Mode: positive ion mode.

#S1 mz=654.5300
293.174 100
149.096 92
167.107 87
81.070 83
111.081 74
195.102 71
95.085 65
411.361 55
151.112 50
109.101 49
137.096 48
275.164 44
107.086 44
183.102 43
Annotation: Likely formula C38H68O7 ([M+NH4]+, ion C38H72NO7+). Estimated probability 0.80. Retention 426 s.
Fragment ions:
81.070 C6H9+
95.085 C7H11+
107.086 C8H11+
109.101 C8H13+
111.081 C7H11O+
137.096 C9H13O+
149.096 C10H13O+
151.112 C10H15O+
167.107 C10H15O2+
183.102 C10H15O3+
195.102 C11H15O3+
275.164 C17H23O3+
293.174 C17H25O4+

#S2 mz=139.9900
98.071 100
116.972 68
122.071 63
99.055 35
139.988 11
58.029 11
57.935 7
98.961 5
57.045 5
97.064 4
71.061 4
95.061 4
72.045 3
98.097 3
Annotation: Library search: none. Formula: undetermined. Retention 427 s.

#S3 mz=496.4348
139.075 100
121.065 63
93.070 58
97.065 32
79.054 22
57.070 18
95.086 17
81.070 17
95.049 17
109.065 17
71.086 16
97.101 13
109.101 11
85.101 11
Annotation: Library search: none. Ranked ion formulas (unconfirmed): C30H58NO4+, score 0.81. Assuming C30H58NO4+: fragment formulas: 139.075 C8H11O2+, 121.065 C8H9O+, 109.101 C8H13+, 109.065 C7H9O+, 97.101 C7H13+, 97.065 C6H9O+, 95.086 C7H11+, 95.049 C6H7O+, 93.070 C7H9+, 85.101 C6H13+, 81.070 C6H9+, 79.054 C6H7+, 71.086 C5H11+, 57.070 C4H9+. Retention 427 s.

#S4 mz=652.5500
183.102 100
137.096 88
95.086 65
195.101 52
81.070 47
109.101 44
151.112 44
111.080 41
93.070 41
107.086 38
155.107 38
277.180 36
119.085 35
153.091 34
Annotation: Ion formula probably C37H75NNaO6+. This ion alone may not settle the call. Estimated probability 0.82. Retention 427 s.
Fragment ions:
81.070 C6H9+
93.070 C7H9+
95.086 C7H11+
107.086 C8H11+
109.101 C8H13+
111.080 C7H11O+
119.085 C9H11+
137.096 C9H13O+
151.112 C10H15O+
153.091 C9H13O2+
155.107 C9H15O2+
183.102 C10H15O3+
195.101 C11H15O3+
277.180 C17H25O3+

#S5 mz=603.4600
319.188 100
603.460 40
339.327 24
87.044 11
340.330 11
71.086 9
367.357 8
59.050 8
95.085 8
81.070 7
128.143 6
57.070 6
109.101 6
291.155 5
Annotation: Likely formula C35H64O6 ([M+Na]+, ion C35H64NaO6+). This scan alone may not settle the call. Estimated probability 0.76. Retention 428 s.
Fragment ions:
57.070 C4H9+
59.050 C3H7O+
71.086 C5H11+
81.070 C6H9+
87.044 C4H7O2+
95.085 C7H11+
109.101 C8H13+
291.155 C15H24NaO4+
319.188 C17H28NaO4+
339.327 C22H43O2+
367.357 C24H47O2+
603.460 C35H64NaO6+ precursor

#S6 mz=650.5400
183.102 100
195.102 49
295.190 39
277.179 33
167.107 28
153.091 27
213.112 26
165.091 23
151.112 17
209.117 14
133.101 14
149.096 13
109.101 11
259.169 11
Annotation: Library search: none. Formula: undetermined. By mass alone: 109.101 C8H13+. Retention 428 s.

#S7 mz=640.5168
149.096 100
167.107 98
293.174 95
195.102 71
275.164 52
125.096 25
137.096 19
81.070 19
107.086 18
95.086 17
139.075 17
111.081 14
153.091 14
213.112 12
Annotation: Ion formula probably C37H70NO7+. This ion alone may not settle the call. Estimated probability 0.74. Retention 428 s.
Fragment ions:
81.070 C6H9+
95.086 C7H11+
107.086 C8H11+
111.081 C7H11O+
137.096 C9H13O+
139.075 C8H11O2+
149.096 C10H13O+
153.091 C9H13O2+
167.107 C10H15O2+
195.102 C11H15O3+
213.112 C11H17O4+
275.164 C17H23O3+
293.174 C17H25O4+

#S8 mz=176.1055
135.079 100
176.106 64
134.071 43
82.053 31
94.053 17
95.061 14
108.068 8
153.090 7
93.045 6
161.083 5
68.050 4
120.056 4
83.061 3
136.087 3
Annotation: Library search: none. Formula: undetermined. Retention 429 s.

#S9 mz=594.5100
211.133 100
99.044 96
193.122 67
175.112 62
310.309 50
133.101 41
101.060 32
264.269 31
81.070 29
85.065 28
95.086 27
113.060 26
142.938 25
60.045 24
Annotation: Ion formula probably C36H68NO5+. This scan alone may not settle the call. Estimated probability 0.65. Retention 429 s.
Fragment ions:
81.070 C6H9+
85.065 C5H9O+
95.086 C7H11+
99.044 C5H7O2+
101.060 C5H9O2+
113.060 C6H9O2+
175.112 C12H15O+
193.122 C12H17O2+
211.133 C12H19O3+
264.269 C18H34N+
310.309 C20H40NO+

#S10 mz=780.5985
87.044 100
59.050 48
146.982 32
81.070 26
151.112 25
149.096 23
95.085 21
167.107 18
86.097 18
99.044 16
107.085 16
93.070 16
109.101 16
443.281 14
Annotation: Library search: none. Formula: undetermined. By mass alone: 109.101 C8H13+, 107.085 C8H11+, 95.085 C7H11+, 93.070 C7H9+, 87.044 C4H7O2+, 86.097 C5H12N+, 81.070 C6H9+, 59.050 C3H7O+. Retention 430 s.

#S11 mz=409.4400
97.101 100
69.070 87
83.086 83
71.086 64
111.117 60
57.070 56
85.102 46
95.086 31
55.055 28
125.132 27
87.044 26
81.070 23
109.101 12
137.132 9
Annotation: Likely formula C28H56O ([M+H]+, ion C28H57O+). Estimated probability 0.85. Retention 430 s.
Fragment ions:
55.055 C4H7+
57.070 C4H9+
69.070 C5H9+
71.086 C5H11+
81.070 C6H9+
83.086 C6H11+
85.102 C6H13+
95.086 C7H11+
97.101 C7H13+
109.101 C8H13+
111.117 C8H15+
125.132 C9H17+
137.132 C10H17+

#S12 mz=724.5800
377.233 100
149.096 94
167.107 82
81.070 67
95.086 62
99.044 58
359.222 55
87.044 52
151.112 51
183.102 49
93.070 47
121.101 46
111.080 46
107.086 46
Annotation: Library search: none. Formula: undetermined. By mass alone: 107.086 C8H11+, 95.086 C7H11+, 93.070 C7H9+, 87.044 C4H7O2+, 81.070 C6H9+. Retention 431 s.

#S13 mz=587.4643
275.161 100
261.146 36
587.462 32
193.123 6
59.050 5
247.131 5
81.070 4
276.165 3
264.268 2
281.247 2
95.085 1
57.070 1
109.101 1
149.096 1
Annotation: Ion formula probably C35H64NaO5+. This ion alone may not settle the call. Estimated probability 0.69. Retention 431 s.
Fragment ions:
59.050 C3H7O+
193.123 C12H17O2+
247.131 C13H20NaO3+
261.146 C14H22NaO3+
275.161 C15H24NaO3+
587.462 C35H64NaO5+ precursor

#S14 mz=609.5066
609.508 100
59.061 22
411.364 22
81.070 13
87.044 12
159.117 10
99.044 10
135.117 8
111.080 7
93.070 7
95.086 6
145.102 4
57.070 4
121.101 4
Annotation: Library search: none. Formula: undetermined. By mass alone: 159.117 C12H15+, 145.102 C11H13+, 135.117 C10H15+, 95.086 C7H11+, 93.070 C7H9+, 87.044 C4H7O2+, 81.070 C6H9+, 59.061 C2H7N2+, 57.070 C4H9+. Retention 431 s.

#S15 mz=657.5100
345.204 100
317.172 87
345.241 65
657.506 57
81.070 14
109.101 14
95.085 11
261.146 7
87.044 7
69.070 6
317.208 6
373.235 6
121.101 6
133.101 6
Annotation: Ion formula probably C39H70NaO6+. Retention 432 s.
Fragment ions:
69.070 C5H9+
81.070 C6H9+
87.044 C4H7O2+
95.085 C7H11+
109.101 C8H13+
261.146 C14H22NaO3+
317.172 C17H26NaO4+
317.208 C18H30NaO3+
345.204 C19H30NaO4+
373.235 C21H34NaO4+
657.506 C39H70NaO6+ precursor

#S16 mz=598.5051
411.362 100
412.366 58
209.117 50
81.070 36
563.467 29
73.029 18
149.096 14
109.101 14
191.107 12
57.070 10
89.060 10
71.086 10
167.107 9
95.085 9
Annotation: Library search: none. Formula: undetermined. Precursor loses H2O + NH3 to 563.467. By mass alone: 109.101 C8H13+, 95.085 C7H11+, 89.060 C4H9O2+, 81.070 C6H9+, 73.029 C3H5O2+, 71.086 C5H11+, 57.070 C4H9+. Retention 432 s.

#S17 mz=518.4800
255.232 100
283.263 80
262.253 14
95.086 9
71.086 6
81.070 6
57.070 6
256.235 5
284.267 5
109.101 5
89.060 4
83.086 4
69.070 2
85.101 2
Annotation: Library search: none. Ranked ion formulas (unconfirmed): C30H64NO5+, score 0.19. By mass alone: 95.086 C7H11+, 81.070 C6H9+, 71.086 C5H11+, 57.070 C4H9+. Retention 432 s.

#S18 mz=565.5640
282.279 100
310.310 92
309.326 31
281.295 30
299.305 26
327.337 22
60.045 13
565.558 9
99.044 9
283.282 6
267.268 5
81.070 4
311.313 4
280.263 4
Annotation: [M+H]+ of C36H72N2O2; probably N-[2-(hexadecanoylamino)ethyl]octadecanamide, CCCCCCCCCCCCCCCCCC(=O)NCCNC(=O)CCCCCCCCCCCCCCC or a near isomer. Class: Fatty Acyls. Estimated probability 0.73. Retention 433 s.
Chance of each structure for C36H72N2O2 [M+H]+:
N-[2-(hexadecanoylamino)ethyl]octadecanamide, CCCCCCCCCCCCCCCCCC(=O)NCCNC(=O)CCCCCCCCCCCCCCC, p=73%
none of these, p=27%
Fragment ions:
60.045 C2H6NO+
81.070 C6H9+
99.044 C5H7O2+
267.268 C18H35O+
280.263 C18H34NO+
281.295 C18H37N2+
282.279 C18H36NO+
299.305 C18H39N2O+
309.326 C20H41N2+
310.310 C20H40NO+
327.337 C20H43N2O+

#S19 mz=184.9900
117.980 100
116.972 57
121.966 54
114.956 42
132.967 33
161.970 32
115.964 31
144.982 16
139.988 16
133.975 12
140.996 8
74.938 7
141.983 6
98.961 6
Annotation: Reads as inorganic or metal-containing ion. Estimated probability 0.80. Retention 433 s.

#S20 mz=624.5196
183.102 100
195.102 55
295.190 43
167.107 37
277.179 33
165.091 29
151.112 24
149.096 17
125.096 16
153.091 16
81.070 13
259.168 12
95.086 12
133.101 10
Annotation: Ion formula probably C37H70NO6+. Estimated probability 0.52. Retention 433 s.
Fragment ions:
81.070 C6H9+
95.086 C7H11+
149.096 C10H13O+
151.112 C10H15O+
153.091 C9H13O2+
165.091 C10H13O2+
167.107 C10H15O2+
183.102 C10H15O3+
195.102 C11H15O3+
259.168 C17H23O2+
277.179 C17H25O3+
295.190 C17H27O4+

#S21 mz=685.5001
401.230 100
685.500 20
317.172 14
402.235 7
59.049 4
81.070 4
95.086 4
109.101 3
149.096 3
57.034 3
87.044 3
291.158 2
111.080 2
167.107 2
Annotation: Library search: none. Ranked ion formulas (unconfirmed): C40H70NaO7+, score 0.16. Retention 433 s.

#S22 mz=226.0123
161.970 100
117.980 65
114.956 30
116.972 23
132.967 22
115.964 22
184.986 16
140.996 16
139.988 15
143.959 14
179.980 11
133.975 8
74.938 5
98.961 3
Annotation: Reads as inorganic or metal-containing ion. Estimated probability 0.80. Retention 434 s.

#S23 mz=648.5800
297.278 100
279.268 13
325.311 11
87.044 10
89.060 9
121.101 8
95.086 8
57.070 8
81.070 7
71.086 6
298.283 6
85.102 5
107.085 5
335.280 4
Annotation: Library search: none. Ranked ion formulas (unconfirmed): C37H78NO7+, score 0.12. By mass alone: 95.086 C7H11+, 89.060 C4H9O2+, 87.044 C4H7O2+, 81.070 C6H9+, 71.086 C5H11+, 57.070 C4H9+. Retention 435 s.

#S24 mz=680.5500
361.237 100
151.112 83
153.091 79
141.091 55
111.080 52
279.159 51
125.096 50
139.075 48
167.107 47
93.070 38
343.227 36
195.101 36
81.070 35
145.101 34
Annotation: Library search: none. Ranked ion formulas (unconfirmed): C40H74NO7+, score 0.17. By mass alone: 145.101 C11H13+, 93.070 C7H9+, 81.070 C6H9+. Retention 435 s.

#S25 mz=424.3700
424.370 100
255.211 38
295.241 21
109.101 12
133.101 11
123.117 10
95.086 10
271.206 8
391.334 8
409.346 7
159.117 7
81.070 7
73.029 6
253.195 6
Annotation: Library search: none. Formula: undetermined. By mass alone: 159.117 C12H15+, 123.117 C9H15+, 109.101 C8H13+, 95.086 C7H11+, 81.070 C6H9+, 73.029 C3H5O2+. Retention 435 s.

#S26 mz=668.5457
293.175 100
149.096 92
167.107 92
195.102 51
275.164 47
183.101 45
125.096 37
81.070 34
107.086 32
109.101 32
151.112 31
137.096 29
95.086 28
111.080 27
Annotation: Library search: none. Ranked ion formulas (unconfirmed): C39H74NO7+, score 0.57. Assuming C39H74NO7+: main product ions: 293.175 C17H25O4+, 275.164 C17H23O3+, 195.102 C11H15O3+, 183.101 C10H15O3+, 167.107 C10H15O2+, 151.112 C10H15O+, 149.096 C10H13O+, 137.096 C9H13O+, 111.080 C7H11O+, 109.101 C8H13+, 107.086 C8H11+, 95.086 C7H11+, 81.070 C6H9+. Retention 437 s.

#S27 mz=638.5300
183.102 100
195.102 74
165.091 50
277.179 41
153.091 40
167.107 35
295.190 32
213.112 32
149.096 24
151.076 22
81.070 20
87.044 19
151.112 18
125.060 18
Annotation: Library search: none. Formula: undetermined. By mass alone: 87.044 C4H7O2+, 81.070 C6H9+. Retention 437 s.

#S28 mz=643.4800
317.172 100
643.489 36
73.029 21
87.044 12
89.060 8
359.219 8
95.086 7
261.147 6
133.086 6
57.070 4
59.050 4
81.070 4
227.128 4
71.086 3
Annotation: Ion formula probably C32H68NO11+. The selected precursor is its M+1 isotope peak. Retention 438 s.

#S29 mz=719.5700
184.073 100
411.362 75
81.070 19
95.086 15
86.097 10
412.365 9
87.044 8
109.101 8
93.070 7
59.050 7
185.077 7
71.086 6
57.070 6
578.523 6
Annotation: Likely formula C39H79N2O7P ([M+H]+, ion C39H80N2O7P+). This scan alone may not settle the call. Estimated probability 0.71. Retention 439 s.
Fragment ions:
57.070 C4H9+
59.050 C3H7O+
71.086 C5H11+
81.070 C6H9+
86.097 C5H12N+
87.044 C4H7O2+
93.070 C7H9+
95.086 C7H11+
109.101 C8H13+
184.073 C5H15NO4P+

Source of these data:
Source: Homo sapiens
Instrument: Q Exactive
Study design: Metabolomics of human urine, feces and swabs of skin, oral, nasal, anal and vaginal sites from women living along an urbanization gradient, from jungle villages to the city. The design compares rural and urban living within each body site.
Method: C18 positive ESI, Q Exactive
Extract: ethanol-water (9:1)
Material: nasal cavity
Clinical group: healthy
Study: Amerindians UrbanizationGradient
Keywords: feces, urine, skin, urban
